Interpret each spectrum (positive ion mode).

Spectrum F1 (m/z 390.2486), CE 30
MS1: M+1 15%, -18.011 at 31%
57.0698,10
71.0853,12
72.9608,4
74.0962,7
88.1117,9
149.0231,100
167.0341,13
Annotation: Ion formula probably C19H36NO7+. This ion alone may not settle the call. Elutes at 19.2 min.
Peak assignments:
167.0341 C8H7O4+
149.0231 C8H5O3+
88.1117 C5H14N+
74.0962 C4H12N+
71.0853 C5H11+
57.0698 C4H9+

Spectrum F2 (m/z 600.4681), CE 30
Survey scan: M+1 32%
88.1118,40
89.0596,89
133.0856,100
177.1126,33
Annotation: Ion formula probably C30H66NO10+. Likely class: Organooxygen compounds. Elutes at 19.2 min.
Peak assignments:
177.1126 C8H17O4+
133.0856 C6H13O3+
89.0596 C4H9O2+

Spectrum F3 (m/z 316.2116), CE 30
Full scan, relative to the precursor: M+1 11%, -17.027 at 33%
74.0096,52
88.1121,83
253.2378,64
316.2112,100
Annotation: Ion formula probably C16H30NO5+. A better scan would help confirm this. Elutes at 19.2 min.

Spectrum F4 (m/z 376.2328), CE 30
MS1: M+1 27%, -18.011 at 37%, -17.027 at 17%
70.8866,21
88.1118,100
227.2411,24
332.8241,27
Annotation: Ion formula probably C18H34NO7+. A better scan would help confirm this. Elutes at 19.2 min.
Peak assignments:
88.1118 C5H14N+

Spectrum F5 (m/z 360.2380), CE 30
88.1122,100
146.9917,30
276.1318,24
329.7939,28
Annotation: Ion formula probably C18H34NO6+. A better scan would help confirm this. The spectrum may be mixed. Elutes at 19.2 min.
Peak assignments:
146.9917 C4H3O6+
88.1122 C5H14N+

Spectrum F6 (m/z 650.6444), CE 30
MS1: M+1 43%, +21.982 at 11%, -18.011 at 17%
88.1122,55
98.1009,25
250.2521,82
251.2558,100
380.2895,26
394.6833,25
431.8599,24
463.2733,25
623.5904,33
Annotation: Ion formula C42H84NO3+; adduct and structure open. A better scan would help confirm this. Some main peaks are unassigned, so the spectrum may be mixed. Elutes at 19.2 min.

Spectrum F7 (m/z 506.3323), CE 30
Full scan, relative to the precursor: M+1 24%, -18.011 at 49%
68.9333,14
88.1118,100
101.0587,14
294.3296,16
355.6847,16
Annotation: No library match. Tentative formulas, best first: C25H48NO9+ 0.19. Small ions: 88.1118 C5H14N+. Elutes at 19.2 min.

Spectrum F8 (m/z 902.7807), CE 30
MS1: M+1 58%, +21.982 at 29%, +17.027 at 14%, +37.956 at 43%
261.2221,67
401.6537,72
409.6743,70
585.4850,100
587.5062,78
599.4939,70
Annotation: Ion formula C56H104NO7+; adduct and structure open. A better scan would help confirm this. Elutes at 19.2 min.

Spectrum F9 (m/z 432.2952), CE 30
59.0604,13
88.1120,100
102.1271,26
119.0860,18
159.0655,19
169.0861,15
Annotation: Ion formula probably C22H42NO7+. The spectrum may be mixed. Elutes at 19.2 min.
Structure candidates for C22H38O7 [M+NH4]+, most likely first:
Ascorbyl palmitate, CCCCCCCCCCCCCCCC(=O)OCC(O)C1OC(=O)C(O)=C1O 0.14
none of these 0.86
Peak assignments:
169.0861 C9H13O3+
159.0655 C7H11O4+
119.0860 C9H11+
102.1271 C6H16N+
88.1120 C5H14N+

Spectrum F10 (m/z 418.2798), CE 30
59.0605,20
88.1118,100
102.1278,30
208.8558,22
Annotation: Ion formula probably C21H40NO7+. A better scan would help confirm this. The spectrum may be mixed. Elutes at 19.2 min.
Peak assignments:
102.1278 C6H16N+
88.1118 C5H14N+

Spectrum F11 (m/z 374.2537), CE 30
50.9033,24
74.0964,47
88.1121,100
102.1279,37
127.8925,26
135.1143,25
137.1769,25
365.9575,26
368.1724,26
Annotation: Ion formula probably C19H36NO6+. A better scan would help confirm this. The spectrum may be mixed. Elutes at 19.2 min.
Peak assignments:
102.1279 C6H16N+
88.1121 C5H14N+
74.0964 C4H12N+

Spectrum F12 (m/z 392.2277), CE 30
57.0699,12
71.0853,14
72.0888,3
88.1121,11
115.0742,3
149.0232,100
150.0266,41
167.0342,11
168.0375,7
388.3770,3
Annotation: Ion formula probably C18H34NO8+. This ion alone may not settle the call. The spectrum may be mixed. Elutes at 19.2 min.
Peak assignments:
167.0342 C8H7O4+
149.0232 C8H5O3+
88.1121 C5H14N+
71.0853 C5H11+
57.0699 C4H9+

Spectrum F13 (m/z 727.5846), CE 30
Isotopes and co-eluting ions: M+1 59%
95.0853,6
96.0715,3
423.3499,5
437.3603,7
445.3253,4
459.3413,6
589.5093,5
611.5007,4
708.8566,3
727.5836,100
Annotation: Ion formula C44H80NaO6+; adduct and structure open. This ion alone may not settle the call. Elutes at 19.2 min.

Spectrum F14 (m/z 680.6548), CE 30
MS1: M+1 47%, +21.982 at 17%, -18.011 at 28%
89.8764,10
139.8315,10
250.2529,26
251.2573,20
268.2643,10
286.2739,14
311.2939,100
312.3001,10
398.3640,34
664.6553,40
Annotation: Tentatively the lipid Cer 43:1;O3 (C43H85NO4, [M+H]+). A better scan would help confirm this. Elutes at 19.2 min.
Peak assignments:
311.2939 C20H39O2+
286.2739 C17H36NO2+
250.2529 C17H32N+

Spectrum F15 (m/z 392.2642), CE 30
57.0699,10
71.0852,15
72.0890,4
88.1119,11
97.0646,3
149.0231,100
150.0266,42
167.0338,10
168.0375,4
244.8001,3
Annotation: Ion formula probably C19H38NO7+. This ion alone may not settle the call. The spectrum may be mixed. Elutes at 19.2 min.
Peak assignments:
167.0338 C8H7O4+
149.0231 C8H5O3+
88.1119 C5H14N+
71.0852 C5H11+
57.0699 C4H9+

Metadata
MS platform: Thermo Orbitrap ID-X Tribrid
Study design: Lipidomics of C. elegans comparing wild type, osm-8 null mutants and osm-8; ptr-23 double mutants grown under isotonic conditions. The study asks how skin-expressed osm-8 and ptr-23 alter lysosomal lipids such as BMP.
Run type: pooled QC
Method: positive mode lipidomics, C18
Sample metadata: chromatography: Reversed phase; Thermo Accucore Vanquish C18+ UHPLC (100 x 2.1mm, 1.5um); material: Worms
Title: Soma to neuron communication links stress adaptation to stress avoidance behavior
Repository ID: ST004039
